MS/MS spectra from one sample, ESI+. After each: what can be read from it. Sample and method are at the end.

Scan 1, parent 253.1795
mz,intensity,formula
71.049,44,C4H7O+
81.070,46,C6H9+
93.070,46,C7H9+
95.049,44,C6H7O+
107.086,85,C8H11+
109.101,95,C8H13+
121.101,42,
125.096,57,C8H13O+
133.101,47,
147.117,64,C11H15+
167.107,52,C10H15O2+
229.075,56,
235.169,53,C15H23O2+
247.085,100,
Result: Likely formula C15H24O3 ([M+H]+, ion C15H25O3+). Observed at 3.4 min.

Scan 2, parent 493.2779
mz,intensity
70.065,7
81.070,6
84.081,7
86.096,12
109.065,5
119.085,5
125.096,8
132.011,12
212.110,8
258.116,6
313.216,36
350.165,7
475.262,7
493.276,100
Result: Neutral losses: C6H12O6 to 313.216. By mass alone: 119.085 C9H11+, 86.096 C5H12N+, 84.081 C5H10N+, 81.070 C6H9+, 70.065 C4H8N+. Commonly read as 84.081 (lysine or pipecolate immonium), 70.065 (proline immonium), though other structures fit. Observed at 3.3 min.

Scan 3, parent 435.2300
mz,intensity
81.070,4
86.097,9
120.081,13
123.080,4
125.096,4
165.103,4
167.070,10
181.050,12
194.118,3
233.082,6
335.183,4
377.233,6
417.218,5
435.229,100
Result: Candidate ion formulas, none certain: C26H31N2O4+ (score 0.21, explains 91%). By mass alone: 120.081 C8H10N+, 86.097 C5H12N+, 81.070 C6H9+. Commonly read as 120.081 (phenylalanine immonium), 86.097 (leucine or isoleucine immonium), though other structures fit. Observed at 3.2 min.

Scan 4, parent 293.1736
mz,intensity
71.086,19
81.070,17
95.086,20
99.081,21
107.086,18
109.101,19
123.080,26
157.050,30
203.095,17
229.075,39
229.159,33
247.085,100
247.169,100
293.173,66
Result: Neutral losses: CH2O2 to 247.169, CH2O2 + H2O to 229.159. By mass alone: 109.101 C8H13+, 107.086 C8H11+, 95.086 C7H11+, 81.070 C6H9+, 71.086 C5H11+. Observed at 3.5 min.

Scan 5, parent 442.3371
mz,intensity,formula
57.034,7,C3H5O+
59.050,100,C3H7O+
99.081,2,
115.075,3,
117.091,43,C6H13O2+
175.133,15,C9H19O3+
233.175,4,
425.311,3,
Result: [M+NH4]+ of C21H44O8, probably PPG (7), CC(O)COC(C)COC(C)COC(C)COC(C)COC(C)COC(C)CO. Class: Organooxygen compounds. Observed at 3.5 min.
Possible structures for C21H44O8 [M+NH4]+ (probability): PPG (7), CC(O)COC(C)COC(C)COC(C)COC(C)COC(C)COC(C)CO, p=0.86 | CC(O)COCC(C)OCC(C)OCC(C)OCC(C)OCC(C)OCC(C)O, p=0.03 | other, p=0.11

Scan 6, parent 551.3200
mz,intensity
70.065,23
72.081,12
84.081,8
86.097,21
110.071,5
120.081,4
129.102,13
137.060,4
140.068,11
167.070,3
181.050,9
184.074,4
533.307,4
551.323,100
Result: By mass alone: 120.081 C8H10N+, 86.097 C5H12N+, 84.081 C5H10N+, 72.081 C4H10N+, 70.065 C4H8N+. Commonly read as 120.081 (phenylalanine immonium), 84.081 (lysine or pipecolate immonium), 70.065 (proline immonium), though other structures fit. Observed at 3.3 min.

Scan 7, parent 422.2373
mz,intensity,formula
83.086,44,C6H11+
111.081,25,C7H11O+
125.096,28,C8H13O+
143.070,34,C7H11O3+
157.086,19,C8H13O3+
175.097,42,C8H15O4+
189.112,33,C9H17O4+
199.097,16,C10H15O4+
213.112,100,C11H17O4+
217.107,50,C10H17O5+
227.128,64,C12H19O4+
231.123,48,C11H19O5+
245.138,60,C12H21O5+
387.202,83,C19H31O8+
Result: Ion formula probably C19H36NO9+. Observed at 3.5 min.

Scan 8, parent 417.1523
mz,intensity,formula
99.044,9,C5H7O2+
103.054,7,C8H7+
131.049,15,C9H7O+
145.065,5,C10H9O+
163.076,12,C10H11O2+
167.070,100,C9H11O3+
173.060,21,C11H9O2+
181.050,76,C9H9O4+
191.070,76,C11H11O3+
205.087,6,C12H13O3+
233.080,9,C13H13O4+
235.096,8,C13H15O4+
387.144,9,C21H23O7+
417.155,19,precursor
Result: Ion formula probably C22H25O8+. This scan alone may not settle the call. Observed at 3.4 min.

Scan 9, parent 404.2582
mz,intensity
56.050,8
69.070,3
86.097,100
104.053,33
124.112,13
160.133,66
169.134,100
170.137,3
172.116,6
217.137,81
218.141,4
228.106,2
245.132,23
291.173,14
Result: Candidate ion formulas, none certain: C19H38N3O4S+ (score 0.13, explains 96%). By mass alone: 124.112 C8H14N+, 86.097 C5H12N+, 56.050 C3H6N+. Commonly read as 86.097 (leucine or isoleucine immonium), though other structures fit. Observed at 3.4 min.

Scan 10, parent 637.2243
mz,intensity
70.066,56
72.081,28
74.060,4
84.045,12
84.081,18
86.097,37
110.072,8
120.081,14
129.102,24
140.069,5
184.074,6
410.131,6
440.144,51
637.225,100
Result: Candidate ion formulas, none certain: C29H37N2O14+ (score 0.17, explains 84%). By mass alone: 120.081 C8H10N+, 86.097 C5H12N+, 84.081 C5H10N+, 84.045 C4H6NO+, 74.060 C3H8NO+, 72.081 C4H10N+, 70.066 C4H8N+. Commonly read as 120.081 (phenylalanine immonium), 84.081 (lysine or pipecolate immonium), 84.045 (glutamate or glutamine fragment), though other structures fit. Observed at 3.5 min.

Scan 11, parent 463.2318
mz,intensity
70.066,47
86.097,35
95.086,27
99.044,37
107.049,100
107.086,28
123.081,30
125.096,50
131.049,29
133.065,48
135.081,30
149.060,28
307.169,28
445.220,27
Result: Neutral losses: H2O to 445.220. By mass alone: 125.096 C8H13O+, 107.086 C8H11+, 95.086 C7H11+, 86.097 C5H12N+, 70.066 C4H8N+. Commonly read as 86.097 (leucine or isoleucine immonium), 70.066 (proline immonium), though other structures fit. Observed at 3.3 min.

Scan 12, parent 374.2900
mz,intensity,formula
86.097,34,C5H12N+
107.086,28,C8H11+
109.101,19,C8H13+
125.096,35,C8H13O+
127.112,33,C8H15O+
155.107,33,C9H15O2+
160.133,22,C8H18NO2+
175.148,24,C13H19+
189.128,19,C13H17O+
193.159,60,C13H21O+
211.170,100,C13H23O2+
275.200,27,C18H27O2+
293.211,65,C18H29O3+
311.221,99,C18H31O4+
Result: A weak lead: CAR 13:0;O, C20H39NO5, [M+H]+. This scan alone may not settle the call. Observed at 3.3 min.

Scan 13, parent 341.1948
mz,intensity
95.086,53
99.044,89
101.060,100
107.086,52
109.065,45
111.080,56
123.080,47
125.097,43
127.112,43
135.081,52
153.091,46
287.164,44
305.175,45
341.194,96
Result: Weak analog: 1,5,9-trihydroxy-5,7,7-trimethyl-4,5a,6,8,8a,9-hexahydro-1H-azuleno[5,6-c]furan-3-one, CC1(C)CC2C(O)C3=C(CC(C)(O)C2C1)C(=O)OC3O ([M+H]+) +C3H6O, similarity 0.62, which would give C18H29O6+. Candidate ion formulas, none certain: C18H29O6+ (score 0.89, explains 100%). Under C18H29O6+: peaks explained: 305.175 C18H25O4+, 287.164 C18H23O3+, 153.091 C9H13O2+, 135.081 C9H11O+, 127.112 C8H15O+, 125.097 C8H13O+, 123.080 C8H11O+, 111.080 C7H11O+, 109.065 C7H9O+, 107.086 C8H11+, 101.060 C5H9O2+, 99.044 C5H7O2+, 95.086 C7H11+. Neutral losses: 2 H2O to 305.175, 3 H2O to 287.164. Observed at 3.3 min.

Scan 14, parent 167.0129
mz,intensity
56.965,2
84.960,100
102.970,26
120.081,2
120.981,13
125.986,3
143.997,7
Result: Reads as inorganic or metal-containing ion. Observed at 3.3 min.

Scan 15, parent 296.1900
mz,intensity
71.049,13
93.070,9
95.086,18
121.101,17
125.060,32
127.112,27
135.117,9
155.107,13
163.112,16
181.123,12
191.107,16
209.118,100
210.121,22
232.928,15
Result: By mass alone: 135.117 C10H15+, 95.086 C7H11+, 93.070 C7H9+, 71.049 C4H7O+. Observed at 3.3 min.

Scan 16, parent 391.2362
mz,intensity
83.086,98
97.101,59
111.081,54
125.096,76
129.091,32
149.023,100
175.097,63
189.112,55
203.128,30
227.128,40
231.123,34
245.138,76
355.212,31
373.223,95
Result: Candidate ion formulas, none certain: C20H31N4O4+ (score 0.10, explains 100%). By mass alone: 97.101 C7H13+, 83.086 C6H11+. Observed at 3.6 min.

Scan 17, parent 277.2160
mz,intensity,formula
81.070,18,C6H9+
93.070,24,C7H9+
95.086,40,C7H11+
107.086,24,C8H11+
109.101,21,C8H13+
119.086,20,C9H11+
121.101,19,
133.050,18,
133.101,23,
145.101,23,C11H13+
149.133,22,C11H17+
157.050,100,
173.133,30,C13H17+
201.164,18,C15H21+
Result: Likely formula C18H28O2 ([M+H]+, ion C18H29O2+). Observed at 3.5 min.
Possible structures for C18H28O2 [M+H]+ (probability): Bolandiol, CC12CCC3C4CCC(O)C=C4CCC3C1CCC2O, p=0.07 | CC(=O)CCC=C(C)C=CC1=C(C)C(O)CCC1(C)C, p=0.04 | other, p=0.89

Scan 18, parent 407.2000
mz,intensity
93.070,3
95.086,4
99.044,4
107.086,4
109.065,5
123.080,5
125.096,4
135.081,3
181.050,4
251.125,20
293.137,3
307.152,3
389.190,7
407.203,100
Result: Candidate ion formulas, none certain: C17H31N2O9+ (score 0.18, explains 95%). Neutral losses: H2O to 389.190. By mass alone: 135.081 C9H11O+, 107.086 C8H11+, 95.086 C7H11+, 93.070 C7H9+. Observed at 3.2 min.

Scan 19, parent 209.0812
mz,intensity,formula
81.070,21,C6H9+
84.960,100,
93.070,44,C7H9+
95.086,37,C7H11+
102.970,21,
106.041,26,C7H6O+•
107.086,33,C8H11+
121.065,45,C8H9O+
135.117,45,
143.997,36,
145.101,30,
149.060,54,C9H9O2+
163.112,42,
177.055,24,C10H9O3+
Result: The ion is C11H13O4+. Observed at 3.4 min.
Possible structures for C11H14O5 [M+H-H2O]+ (probability): Genipin, COC(=O)C1=COC(O)C2C(CO)=CCC12, p=0.17 | other, p=0.83

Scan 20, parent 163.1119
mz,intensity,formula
79.055,25,C6H7+
93.070,45,C7H9+
105.070,22,C8H9+
107.049,19,C7H7O+
107.086,42,C8H11+
116.966,30,
117.070,31,C9H9+
121.101,21,
131.049,37,
135.117,32,C10H15+
139.982,82,
140.030,41,
145.101,58,C11H13+
163.112,100,precursor
Result: The ion is C11H15O+. Observed at 3.4 min.

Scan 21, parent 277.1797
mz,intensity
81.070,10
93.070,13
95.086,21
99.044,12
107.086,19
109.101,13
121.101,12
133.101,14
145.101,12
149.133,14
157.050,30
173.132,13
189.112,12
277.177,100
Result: By mass alone: 173.132 C13H17+, 149.133 C11H17+, 145.101 C11H13+, 109.101 C8H13+, 107.086 C8H11+, 95.086 C7H11+, 93.070 C7H9+, 81.070 C6H9+. Observed at 3.5 min.

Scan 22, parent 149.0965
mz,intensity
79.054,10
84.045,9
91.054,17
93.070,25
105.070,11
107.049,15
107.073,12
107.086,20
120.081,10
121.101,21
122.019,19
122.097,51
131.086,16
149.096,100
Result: Neutral losses: H2O to 131.086, C2H2O to 107.086, C3H6 to 107.049. By mass alone: 131.086 C10H11+, 120.081 C8H10N+, 107.086 C8H11+, 105.070 C8H9+, 93.070 C7H9+, 91.054 C7H7+, 79.054 C6H7+. Commonly read as 120.081 (phenylalanine immonium), 91.054 (benzyl or tropylium), though other structures fit. Observed at 3.3 min.

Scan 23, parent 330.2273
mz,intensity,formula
81.070,30,C6H9+
93.070,19,C7H9+
95.086,22,C7H11+
107.086,22,C8H11+
109.101,16,C8H13+
121.102,19,
125.096,17,C8H13O+
127.112,20,C8H15O+
151.112,17,C10H15O+
155.107,21,C9H15O2+
191.106,17,
209.117,100,
277.180,27,C17H25O3+
295.190,53,C17H27O4+
Result: Likely formula C17H28O5 ([M+NH4]+, ion C17H32NO5+). Observed at 3.6 min.

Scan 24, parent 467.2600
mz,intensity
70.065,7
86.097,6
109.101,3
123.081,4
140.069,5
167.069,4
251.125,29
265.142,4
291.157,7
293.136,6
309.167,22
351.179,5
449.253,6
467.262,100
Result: By mass alone: 109.101 C8H13+, 86.097 C5H12N+, 70.065 C4H8N+. Commonly read as 86.097 (leucine or isoleucine immonium), 70.065 (proline immonium), though other structures fit. Observed at 3.2 min.

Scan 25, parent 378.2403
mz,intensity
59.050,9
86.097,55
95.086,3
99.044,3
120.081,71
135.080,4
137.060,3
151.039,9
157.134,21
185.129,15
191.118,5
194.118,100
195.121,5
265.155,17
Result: By mass alone: 120.081 C8H10N+, 86.097 C5H12N+, 59.050 C3H7O+. Commonly read as 120.081 (phenylalanine immonium), 86.097 (leucine or isoleucine immonium), though other structures fit. Observed at 3.2 min.

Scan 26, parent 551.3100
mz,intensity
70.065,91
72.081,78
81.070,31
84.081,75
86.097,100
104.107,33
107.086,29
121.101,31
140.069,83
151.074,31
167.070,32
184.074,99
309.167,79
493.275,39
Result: By mass alone: 107.086 C8H11+, 104.107 C5H14NO+, 86.097 C5H12N+, 84.081 C5H10N+, 81.070 C6H9+, 72.081 C4H10N+, 70.065 C4H8N+. Commonly read as 104.107 (choline), 84.081 (lysine or pipecolate immonium), 70.065 (proline immonium), though other structures fit. Observed at 3.5 min.

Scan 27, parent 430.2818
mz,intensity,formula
93.070,34,C7H9+
95.049,37,C6H7O+
95.086,35,C7H11+
99.044,100,C5H7O2+
107.086,42,C8H11+
109.065,67,C7H9O+
123.080,42,C8H11O+
125.096,59,C8H13O+
127.076,73,C7H11O2+
153.091,37,C9H13O2+
165.091,58,C10H13O2+
183.102,51,C10H15O3+
209.117,33,C12H17O3+
349.201,32,C20H29O5+
Result: Likely formula C22H36O7 ([M+NH4]+, ion C22H40NO7+). This scan alone may not settle the call. Observed at 3.3 min.

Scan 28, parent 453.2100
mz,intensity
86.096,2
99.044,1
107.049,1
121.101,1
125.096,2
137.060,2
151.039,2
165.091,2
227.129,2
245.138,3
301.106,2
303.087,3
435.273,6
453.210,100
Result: By mass alone: 86.096 C5H12N+. Commonly read as 86.096 (leucine or isoleucine immonium), though other structures fit. Observed at 3.2 min.

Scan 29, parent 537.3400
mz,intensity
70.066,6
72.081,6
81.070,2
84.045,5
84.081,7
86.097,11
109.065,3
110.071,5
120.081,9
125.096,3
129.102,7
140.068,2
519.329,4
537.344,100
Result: Neutral losses: H2O to 519.329. By mass alone: 120.081 C8H10N+, 86.097 C5H12N+, 84.081 C5H10N+, 84.045 C4H6NO+, 81.070 C6H9+, 72.081 C4H10N+, 70.066 C4H8N+. Commonly read as 120.081 (phenylalanine immonium), 84.081 (lysine or pipecolate immonium), 84.045 (glutamate or glutamine fragment), though other structures fit. Observed at 3.6 min.

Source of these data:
Organism: Homo sapiens
Acquired on: Q Exactive
Clinical group: healthy
Extract: ethanol-water (9:1)
Material: vagina
Method: C18 positive ESI, Q Exactive
Data set: Amerindians UrbanizationGradient
